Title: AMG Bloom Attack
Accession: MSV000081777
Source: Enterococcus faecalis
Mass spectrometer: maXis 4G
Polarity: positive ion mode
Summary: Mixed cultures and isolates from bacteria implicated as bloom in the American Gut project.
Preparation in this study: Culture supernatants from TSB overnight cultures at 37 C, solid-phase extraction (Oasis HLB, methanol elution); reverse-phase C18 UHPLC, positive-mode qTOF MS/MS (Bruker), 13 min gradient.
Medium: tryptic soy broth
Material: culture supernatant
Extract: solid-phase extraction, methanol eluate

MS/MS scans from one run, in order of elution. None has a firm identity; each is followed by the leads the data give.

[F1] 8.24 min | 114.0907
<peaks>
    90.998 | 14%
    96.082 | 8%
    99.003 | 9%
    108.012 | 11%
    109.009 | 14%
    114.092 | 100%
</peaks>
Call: Ion formula C6H12NO+; adduct and structure open. This scan alone may not settle the call.

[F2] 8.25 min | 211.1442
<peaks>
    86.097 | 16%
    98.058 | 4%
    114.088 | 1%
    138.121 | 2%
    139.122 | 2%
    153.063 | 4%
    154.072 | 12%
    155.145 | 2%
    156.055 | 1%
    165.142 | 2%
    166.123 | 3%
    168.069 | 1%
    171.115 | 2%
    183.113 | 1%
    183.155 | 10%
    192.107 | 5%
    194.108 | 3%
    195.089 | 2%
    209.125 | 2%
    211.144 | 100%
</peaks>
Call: Ion C11H19N2O2+, likely [M+H]+ of C11H18N2O2; structure open.
Chance of each structure for C11H18N2O2 [M+H]+: Cyclo(proline-leucine), CC(C)CC1NC(=O)C2CCCN2C1=O 19% | CCCCC1NC(=O)C2CCCN2C1=O 5% | not listed 76%
Fragment ions: 86.097: C5H12N+ | 98.058: C5H8NO+ | 139.122: C8H15N2+ (C3H4O2 lost) | 166.123: C10H16NO+ (CH3NO lost) | 183.113: C9H15N2O2+ (C2H4 lost) | 211.144: C11H19N2O2+ precursor

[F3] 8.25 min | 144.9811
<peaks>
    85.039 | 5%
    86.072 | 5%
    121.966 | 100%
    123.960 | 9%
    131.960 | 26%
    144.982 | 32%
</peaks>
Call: Likely inorganic or metal-containing ion.

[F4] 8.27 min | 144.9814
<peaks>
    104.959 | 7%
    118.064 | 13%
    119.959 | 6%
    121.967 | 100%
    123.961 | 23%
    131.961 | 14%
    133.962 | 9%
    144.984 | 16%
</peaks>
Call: Likely inorganic or metal-containing ion.

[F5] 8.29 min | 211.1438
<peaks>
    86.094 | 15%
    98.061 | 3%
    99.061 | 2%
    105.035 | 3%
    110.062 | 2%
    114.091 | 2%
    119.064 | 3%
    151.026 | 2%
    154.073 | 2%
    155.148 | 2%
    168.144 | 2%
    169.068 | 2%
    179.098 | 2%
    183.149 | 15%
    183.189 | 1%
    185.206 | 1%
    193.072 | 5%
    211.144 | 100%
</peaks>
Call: Ion formula C11H19N2O2+; adduct and structure open.

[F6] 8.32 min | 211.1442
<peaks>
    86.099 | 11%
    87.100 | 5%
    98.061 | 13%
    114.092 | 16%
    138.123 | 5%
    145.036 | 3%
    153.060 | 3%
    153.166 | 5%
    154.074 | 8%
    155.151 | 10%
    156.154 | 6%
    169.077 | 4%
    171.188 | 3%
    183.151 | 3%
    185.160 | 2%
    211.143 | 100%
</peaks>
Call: [M+H]+ of C11H18N2O2; a weak lead is Cyclo(proline-leucine), CC(C)CC1NC(=O)C2CCCN2C1=O or something close to it.

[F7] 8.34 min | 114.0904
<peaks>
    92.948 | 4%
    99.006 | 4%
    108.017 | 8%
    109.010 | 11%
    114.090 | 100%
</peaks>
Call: Ion formula C6H12NO+; adduct and structure open. This scan alone may not settle the call.

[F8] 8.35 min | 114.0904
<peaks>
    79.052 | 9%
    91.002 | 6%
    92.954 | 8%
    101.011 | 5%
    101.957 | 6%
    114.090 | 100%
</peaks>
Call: Ion formula C6H12NO+; adduct and structure open. This scan alone may not settle the call.
